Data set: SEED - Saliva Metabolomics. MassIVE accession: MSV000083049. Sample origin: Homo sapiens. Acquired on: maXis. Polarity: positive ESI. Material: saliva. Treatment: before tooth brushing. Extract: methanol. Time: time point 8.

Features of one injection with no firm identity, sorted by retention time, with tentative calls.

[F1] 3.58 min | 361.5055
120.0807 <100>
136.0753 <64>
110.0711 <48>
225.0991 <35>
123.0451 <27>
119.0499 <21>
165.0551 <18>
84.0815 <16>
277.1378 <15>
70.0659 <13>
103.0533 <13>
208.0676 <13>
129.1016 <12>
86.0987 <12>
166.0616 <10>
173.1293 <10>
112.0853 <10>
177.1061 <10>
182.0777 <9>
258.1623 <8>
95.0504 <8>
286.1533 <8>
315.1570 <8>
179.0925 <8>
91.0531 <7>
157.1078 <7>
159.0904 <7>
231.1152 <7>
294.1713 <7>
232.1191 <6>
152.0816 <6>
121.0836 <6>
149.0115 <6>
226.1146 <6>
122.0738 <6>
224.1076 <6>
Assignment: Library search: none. No formula scored well. Fragments with one fitting formula: 123.0451 C7H7O2+, 120.0807 C8H10N+, 95.0504 C6H7O+, 84.0815 C5H10N+, 70.0659 C4H8N+. Possible markers: 120.0807 (phenylalanine immonium), 84.0815 (lysine or pipecolate immonium).

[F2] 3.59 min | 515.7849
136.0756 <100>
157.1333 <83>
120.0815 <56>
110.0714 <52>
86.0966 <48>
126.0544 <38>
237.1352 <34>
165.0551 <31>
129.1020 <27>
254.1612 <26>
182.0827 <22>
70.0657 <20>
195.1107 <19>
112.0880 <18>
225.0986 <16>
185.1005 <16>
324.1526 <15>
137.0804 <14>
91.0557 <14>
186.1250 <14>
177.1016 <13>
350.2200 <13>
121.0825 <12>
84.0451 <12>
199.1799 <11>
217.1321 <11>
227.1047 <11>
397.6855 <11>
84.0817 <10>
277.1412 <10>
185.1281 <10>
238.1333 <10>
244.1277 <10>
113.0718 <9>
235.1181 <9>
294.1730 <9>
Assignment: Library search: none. No formula scored well. Fragments with one fitting formula: 120.0815 C8H10N+, 113.0718 C5H9N2O+, 86.0966 C5H12N+, 84.0817 C5H10N+, 84.0451 C4H6NO+, 70.0657 C4H8N+. Possible markers: 120.0815 (phenylalanine immonium), 86.0966 (leucine or isoleucine immonium), 70.0657 (proline immonium).

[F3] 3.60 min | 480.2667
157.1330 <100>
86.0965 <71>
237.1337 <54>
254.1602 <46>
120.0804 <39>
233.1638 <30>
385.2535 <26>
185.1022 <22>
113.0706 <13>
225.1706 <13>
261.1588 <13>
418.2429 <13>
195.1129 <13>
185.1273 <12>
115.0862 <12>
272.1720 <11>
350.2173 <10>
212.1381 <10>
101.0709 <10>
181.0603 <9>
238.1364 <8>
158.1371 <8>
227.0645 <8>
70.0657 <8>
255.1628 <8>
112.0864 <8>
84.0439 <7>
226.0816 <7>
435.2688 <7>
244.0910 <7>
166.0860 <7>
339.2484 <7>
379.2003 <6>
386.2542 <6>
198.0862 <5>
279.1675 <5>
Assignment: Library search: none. No formula scored well. Fragments with one fitting formula: 120.0804 C8H10N+, 115.0862 C5H11N2O+, 113.0706 C5H9N2O+, 101.0709 C4H9N2O+, 86.0965 C5H12N+, 84.0439 C4H6NO+, 70.0657 C4H8N+. Possible markers: 120.0804 (phenylalanine immonium), 86.0965 (leucine or isoleucine immonium).

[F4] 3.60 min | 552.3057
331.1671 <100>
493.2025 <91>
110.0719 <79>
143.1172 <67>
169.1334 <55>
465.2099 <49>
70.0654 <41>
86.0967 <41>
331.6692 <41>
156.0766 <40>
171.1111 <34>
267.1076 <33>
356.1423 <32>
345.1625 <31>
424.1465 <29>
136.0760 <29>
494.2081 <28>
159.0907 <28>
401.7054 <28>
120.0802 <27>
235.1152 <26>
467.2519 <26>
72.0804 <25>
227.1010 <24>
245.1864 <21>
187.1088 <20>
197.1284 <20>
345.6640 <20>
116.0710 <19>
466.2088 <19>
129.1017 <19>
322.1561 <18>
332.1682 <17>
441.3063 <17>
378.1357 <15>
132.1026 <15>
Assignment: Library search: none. No formula scored well. Fragments with one fitting formula: 132.1026 C6H14NO2+, 116.0710 C5H10NO2+, 86.0967 C5H12N+, 72.0804 C4H10N+, 70.0654 C4H8N+. Possible markers: 86.0967 (leucine or isoleucine immonium), 70.0654 (proline immonium).

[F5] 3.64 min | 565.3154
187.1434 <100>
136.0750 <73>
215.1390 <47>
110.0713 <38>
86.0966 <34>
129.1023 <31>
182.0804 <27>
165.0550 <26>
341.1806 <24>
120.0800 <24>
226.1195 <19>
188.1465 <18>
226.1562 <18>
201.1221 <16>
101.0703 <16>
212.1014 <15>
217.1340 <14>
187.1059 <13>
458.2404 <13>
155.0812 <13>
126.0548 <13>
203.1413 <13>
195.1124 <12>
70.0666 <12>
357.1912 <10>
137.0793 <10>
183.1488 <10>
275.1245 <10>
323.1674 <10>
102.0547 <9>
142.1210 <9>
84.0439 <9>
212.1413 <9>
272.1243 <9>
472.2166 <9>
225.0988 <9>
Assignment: Best ion formula, uncertain: C26H49N2O9S+. This spectrum alone may not be enough to confirm it.
Annotated peaks: 357.1912 C18H29O7+; 275.1245 C11H19N2O6+; 226.1195 C12H18O4+•; 217.1340 C13H17N2O+; 215.1390 C10H19N2O3+; 201.1221 C9H17N2O3+; 195.1124 C10H15N2O2+; 187.1434 C9H19N2O2+; 183.1488 C10H19N2O+; 182.0804 C9H12NO3+; 165.0550 C9H9O3+; 155.0812 C7H11N2O2+; 136.0750 C8H10NO+; 129.1023 C6H13N2O+; 126.0548 C6H8NO2+; 120.0800 C8H10N+; 102.0547 C4H8NO2+; 101.0703 C4H9N2O+; 86.0966 C5H12N+; 84.0439 C4H6NO+

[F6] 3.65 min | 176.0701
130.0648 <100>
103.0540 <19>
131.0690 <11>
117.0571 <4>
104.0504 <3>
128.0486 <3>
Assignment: [M+H]+ of C10H9NO2, probably Indole-3-acetic acid, O=C(O)Cc1c[nH]c2ccccc12. Class: Indoles and derivatives.
Chance of each structure for C10H9NO2 [M+H]+: 71% Indole-3-acetic acid, O=C(O)Cc1c[nH]c2ccccc12; 29% not listed
Annotated peaks: 130.0648 C9H8N+ indolylmethyl (quinolinium); 103.0540 C8H7+ (C2H3NO2 lost)

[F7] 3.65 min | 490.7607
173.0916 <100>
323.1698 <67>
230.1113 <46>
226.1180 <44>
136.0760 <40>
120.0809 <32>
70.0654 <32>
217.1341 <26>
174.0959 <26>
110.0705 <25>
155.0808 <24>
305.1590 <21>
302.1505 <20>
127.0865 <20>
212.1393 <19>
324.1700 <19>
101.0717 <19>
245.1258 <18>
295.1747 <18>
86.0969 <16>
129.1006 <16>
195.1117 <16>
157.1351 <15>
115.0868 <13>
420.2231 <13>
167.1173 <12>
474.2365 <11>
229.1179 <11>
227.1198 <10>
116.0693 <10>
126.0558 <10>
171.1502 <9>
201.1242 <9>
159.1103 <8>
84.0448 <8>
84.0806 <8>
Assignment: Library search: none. No formula scored well. Fragments with one fitting formula: 171.1502 C9H19N2O+, 126.0558 C6H8NO2+, 120.0809 C8H10N+, 115.0868 C5H11N2O+, 101.0717 C4H9N2O+, 86.0969 C5H12N+, 84.0806 C5H10N+, 84.0448 C4H6NO+, 70.0654 C4H8N+. Possible markers: 120.0809 (phenylalanine immonium), 86.0969 (leucine or isoleucine immonium), 70.0654 (proline immonium).

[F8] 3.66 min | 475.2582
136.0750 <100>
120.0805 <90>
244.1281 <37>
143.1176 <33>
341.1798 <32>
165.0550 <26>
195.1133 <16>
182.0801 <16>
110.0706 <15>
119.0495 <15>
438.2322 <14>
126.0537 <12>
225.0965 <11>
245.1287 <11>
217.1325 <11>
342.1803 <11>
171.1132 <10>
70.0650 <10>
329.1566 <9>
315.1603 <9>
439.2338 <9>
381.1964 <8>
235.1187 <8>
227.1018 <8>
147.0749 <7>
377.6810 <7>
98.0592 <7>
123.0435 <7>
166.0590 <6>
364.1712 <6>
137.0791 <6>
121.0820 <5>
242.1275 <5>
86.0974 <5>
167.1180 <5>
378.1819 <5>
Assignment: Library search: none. No formula scored well. Fragments with one fitting formula: 120.0805 C8H10N+, 86.0974 C5H12N+, 70.0650 C4H8N+. Possible markers: 120.0805 (phenylalanine immonium).

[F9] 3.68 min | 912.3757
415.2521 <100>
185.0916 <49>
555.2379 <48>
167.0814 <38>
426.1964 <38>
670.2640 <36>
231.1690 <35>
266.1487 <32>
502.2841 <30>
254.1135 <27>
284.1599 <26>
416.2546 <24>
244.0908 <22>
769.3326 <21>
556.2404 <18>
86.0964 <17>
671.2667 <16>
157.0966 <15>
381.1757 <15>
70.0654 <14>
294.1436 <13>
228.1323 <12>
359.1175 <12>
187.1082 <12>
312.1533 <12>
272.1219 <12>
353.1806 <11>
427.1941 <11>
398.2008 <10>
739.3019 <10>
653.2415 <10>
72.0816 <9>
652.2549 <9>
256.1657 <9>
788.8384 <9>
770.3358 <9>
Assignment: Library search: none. No formula scored well. Fragments with one fitting formula: 86.0964 C5H12N+, 72.0816 C4H10N+, 70.0654 C4H8N+. Possible markers: 86.0964 (leucine or isoleucine immonium).

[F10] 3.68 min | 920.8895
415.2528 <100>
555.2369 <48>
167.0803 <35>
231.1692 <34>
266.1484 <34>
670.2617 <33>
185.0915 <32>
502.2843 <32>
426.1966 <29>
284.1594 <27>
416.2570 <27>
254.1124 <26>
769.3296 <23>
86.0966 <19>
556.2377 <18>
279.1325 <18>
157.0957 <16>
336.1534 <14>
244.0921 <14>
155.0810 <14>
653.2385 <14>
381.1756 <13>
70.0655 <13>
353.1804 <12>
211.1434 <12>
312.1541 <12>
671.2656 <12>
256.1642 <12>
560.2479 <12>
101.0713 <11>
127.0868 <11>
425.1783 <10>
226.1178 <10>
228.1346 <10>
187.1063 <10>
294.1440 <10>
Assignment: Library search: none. No formula scored well. Fragments with one fitting formula: 101.0713 C4H9N2O+, 86.0966 C5H12N+, 70.0655 C4H8N+. Possible markers: 86.0966 (leucine or isoleucine immonium).

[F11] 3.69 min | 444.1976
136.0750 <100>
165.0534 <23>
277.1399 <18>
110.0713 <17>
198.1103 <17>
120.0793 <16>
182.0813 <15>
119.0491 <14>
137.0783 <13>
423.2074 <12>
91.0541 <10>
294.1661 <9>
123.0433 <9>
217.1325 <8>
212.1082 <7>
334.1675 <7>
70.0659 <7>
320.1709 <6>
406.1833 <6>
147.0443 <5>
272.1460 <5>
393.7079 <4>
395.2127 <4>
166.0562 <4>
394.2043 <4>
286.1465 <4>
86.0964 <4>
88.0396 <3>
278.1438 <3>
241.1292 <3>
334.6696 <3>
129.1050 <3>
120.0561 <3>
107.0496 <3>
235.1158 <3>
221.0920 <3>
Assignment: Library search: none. No formula scored well. Fragments with one fitting formula: 91.0541 C7H7+, 70.0659 C4H8N+.

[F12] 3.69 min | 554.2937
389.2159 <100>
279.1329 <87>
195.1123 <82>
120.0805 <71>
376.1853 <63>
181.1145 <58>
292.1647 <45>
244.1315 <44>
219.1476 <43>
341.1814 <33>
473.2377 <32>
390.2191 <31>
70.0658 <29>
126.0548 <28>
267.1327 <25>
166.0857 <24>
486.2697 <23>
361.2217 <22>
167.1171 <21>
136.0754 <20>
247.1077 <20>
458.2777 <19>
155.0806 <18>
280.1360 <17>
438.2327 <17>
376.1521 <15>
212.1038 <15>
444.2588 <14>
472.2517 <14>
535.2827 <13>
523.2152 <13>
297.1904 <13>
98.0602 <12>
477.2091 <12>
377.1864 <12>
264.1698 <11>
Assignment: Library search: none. No formula scored well. Fragments with one fitting formula: 120.0805 C8H10N+, 70.0658 C4H8N+. Possible markers: 120.0805 (phenylalanine immonium), 70.0658 (proline immonium).

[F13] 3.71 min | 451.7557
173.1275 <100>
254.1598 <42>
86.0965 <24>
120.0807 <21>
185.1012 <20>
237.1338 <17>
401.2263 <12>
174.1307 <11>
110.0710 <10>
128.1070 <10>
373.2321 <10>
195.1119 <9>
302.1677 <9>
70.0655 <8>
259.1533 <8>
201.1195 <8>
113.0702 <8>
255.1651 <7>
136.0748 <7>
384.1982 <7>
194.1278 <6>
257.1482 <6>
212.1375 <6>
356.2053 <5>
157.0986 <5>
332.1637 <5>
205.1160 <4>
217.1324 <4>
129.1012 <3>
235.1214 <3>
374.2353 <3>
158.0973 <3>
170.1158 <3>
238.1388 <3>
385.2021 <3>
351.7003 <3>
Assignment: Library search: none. No formula scored well. Fragments with one fitting formula: 120.0807 C8H10N+, 86.0965 C5H12N+, 70.0655 C4H8N+. Possible markers: 120.0807 (phenylalanine immonium), 86.0965 (leucine or isoleucine immonium).

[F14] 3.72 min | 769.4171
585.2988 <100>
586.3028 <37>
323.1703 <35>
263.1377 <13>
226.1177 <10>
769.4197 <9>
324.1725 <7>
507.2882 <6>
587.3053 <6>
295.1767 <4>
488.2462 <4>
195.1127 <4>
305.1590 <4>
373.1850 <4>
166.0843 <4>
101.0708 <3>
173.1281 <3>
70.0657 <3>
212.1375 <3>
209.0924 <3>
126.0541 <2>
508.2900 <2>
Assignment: C38H57N8O9+; most likely C38H56N8O9 as [M+H]+. No structure assigned.
Chance of each structure for C38H56N8O9 [M+H]+: 14% CCC(C)C(N)C(=O)NC(C)C(=O)N1CCCC1C(=O)N1CCCC1C(=O)NC(CCC(N)=O)C(=O)N1CCCC1C(=O)NC(Cc1ccccc1)C(=O)O (in silico); 86% not listed
Annotated peaks: 769.4197 C38H57N8O9+ precursor; 226.1177 C10H16N3O3+; 195.1127 C10H15N2O2+

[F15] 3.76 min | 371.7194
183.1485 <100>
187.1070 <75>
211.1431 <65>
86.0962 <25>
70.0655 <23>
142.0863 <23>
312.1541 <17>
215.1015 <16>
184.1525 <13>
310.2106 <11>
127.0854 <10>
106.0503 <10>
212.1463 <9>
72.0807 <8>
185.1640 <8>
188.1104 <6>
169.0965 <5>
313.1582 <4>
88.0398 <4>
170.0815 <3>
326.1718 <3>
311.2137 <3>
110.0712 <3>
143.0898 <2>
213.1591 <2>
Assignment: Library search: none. No formula scored well. Fragments with one fitting formula: 106.0503 C3H8NO3+, 86.0962 C5H12N+, 72.0807 C4H10N+, 70.0655 C4H8N+. Possible markers: 86.0962 (leucine or isoleucine immonium), 70.0655 (proline immonium).

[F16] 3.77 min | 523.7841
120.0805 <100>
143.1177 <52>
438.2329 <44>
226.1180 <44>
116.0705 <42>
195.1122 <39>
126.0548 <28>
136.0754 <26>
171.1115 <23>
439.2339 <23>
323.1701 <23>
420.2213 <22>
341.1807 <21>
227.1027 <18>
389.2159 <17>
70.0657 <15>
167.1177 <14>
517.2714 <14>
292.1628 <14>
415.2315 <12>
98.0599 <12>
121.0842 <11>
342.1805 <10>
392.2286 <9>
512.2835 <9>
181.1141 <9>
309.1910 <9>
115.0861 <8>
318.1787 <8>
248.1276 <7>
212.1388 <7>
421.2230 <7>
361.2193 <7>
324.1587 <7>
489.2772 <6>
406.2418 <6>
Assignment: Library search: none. No formula scored well. Fragments with one fitting formula: 120.0805 C8H10N+, 116.0705 C5H10NO2+, 115.0861 C5H11N2O+, 70.0657 C4H8N+. Possible markers: 120.0805 (phenylalanine immonium), 70.0657 (proline immonium).
